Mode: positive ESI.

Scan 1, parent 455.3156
413.2674 (100, C26H37O4+ (C3H6 lost)), 159.1171 (32, C12H15+), 147.1177 (31, C11H15+), 119.0846 (31, C9H11+), 187.1497 (30), 173.1328 (29, C13H17+), 414.2715 (25), 175.1473 (23, C13H19+), 95.0861 (22, C7H11+), 189.1635 (20, C14H21+)
Call: Tentative composition C29H43O4+. This scan alone may not settle the call. Estimated probability 0.78. Retention time: 361 s.

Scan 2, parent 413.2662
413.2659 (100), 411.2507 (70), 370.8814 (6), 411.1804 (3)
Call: Tentative composition C24H38NaO4+. This scan alone may not settle the call. Retention time: 362 s.

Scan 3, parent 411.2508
411.2514 (100, C24H36NaO4+ (precursor)), 119.0859 (54, C9H11+), 370.8799 (20), 135.0819 (12), 309.2589 (8, C23H33+), 352.8731 (8), 368.8831 (8), 161.1309 (8), 107.0858 (6, C8H11+), 371.2163 (6)
Call: Composition C24H36NaO4+; not identified further. This scan alone may not settle the call. Estimated probability 0.95. Retention time: 365 s.
Ranked candidates for C24H36O4 [M+Na]+: 3,12-Diketocholanic acid, CC(CCC(=O)O)C1CCC2C3CCC4CC(=O)CCC4(C)C3CC(=O)C12C 0.24; not listed 0.76

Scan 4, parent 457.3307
149.0959 (100, C10H13O+), 187.1470 (34), 189.1642 (31, C14H21+), 233.1539 (29, C15H21O2+), 175.1467 (28), 439.3209 (27, C29H43O3+ (H2O lost)), 411.3268 (27, C28H43O2+ (CH2O2 lost)), 231.1370 (26, C15H19O2+), 185.1328 (26, C14H17+), 161.1325 (25, C12H17+)
Call: C29H45O4+; most likely C29H44O4 as [M+H]+. No structure assigned. Estimated probability 0.85. Retention time: 396 s.
Ranked candidates for C29H44O4 [M+H]+: 30-Norhederagenin, C=C1CCC2(C(=O)O)CCC3(C)C(=CCC4C5(C)CCC(O)C(C)(CO)C5CCC43C)C2C1 0.09; CC(C)=CCCC1=C2C(CC3(C)C2CC(O)C2C4(C)CCC(O)C(C)C4CCC23C)OC1=O 0.04; not listed 0.87

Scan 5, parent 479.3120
479.3133 (100, C29H44NaO4+ (precursor)), 149.0968 (7, C10H13O+), 306.2822 (3)
Call: Composition C29H44NaO4+; not identified further. This ion alone may not settle the call. Estimated probability 0.95. Retention time: 397 s.

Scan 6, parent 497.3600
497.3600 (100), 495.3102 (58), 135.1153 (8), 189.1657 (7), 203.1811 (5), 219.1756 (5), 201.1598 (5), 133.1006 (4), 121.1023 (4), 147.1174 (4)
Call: Small ions: 147.1174 C11H15+, 133.1006 C10H13+. Retention time: 398 s.

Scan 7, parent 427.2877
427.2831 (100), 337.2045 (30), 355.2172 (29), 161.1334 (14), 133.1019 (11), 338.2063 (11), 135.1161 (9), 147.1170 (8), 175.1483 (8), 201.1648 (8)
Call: Small ions: 147.1170 C11H15+, 135.1161 C10H15+, 133.1019 C10H13+. Retention time: 415 s.

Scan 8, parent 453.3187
453.3190 (100, C24H46NaO6+ (precursor)), 115.0374 (19, C3H8NaO3+), 201.1620 (9), 119.0830 (7), 95.0843 (6), 187.1489 (6, C14H19+), 361.2710 (5, C21H38NaO3+ (C3H8O3 lost)), 121.1023 (5), 189.1632 (5, C14H21+), 105.0684 (5)
Call: C24H46NaO6+; most likely C24H46O6 as [M+Na]+. No structure assigned. This scan alone may not settle the call. Estimated probability 0.88. Retention time: 427 s.

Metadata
Source: Mus musculus
Acquired on: maXis
Study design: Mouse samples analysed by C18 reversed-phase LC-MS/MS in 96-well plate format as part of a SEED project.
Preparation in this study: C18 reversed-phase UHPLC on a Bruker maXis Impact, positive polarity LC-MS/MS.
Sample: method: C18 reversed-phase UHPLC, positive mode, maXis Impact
Study: SEED - select analysis files
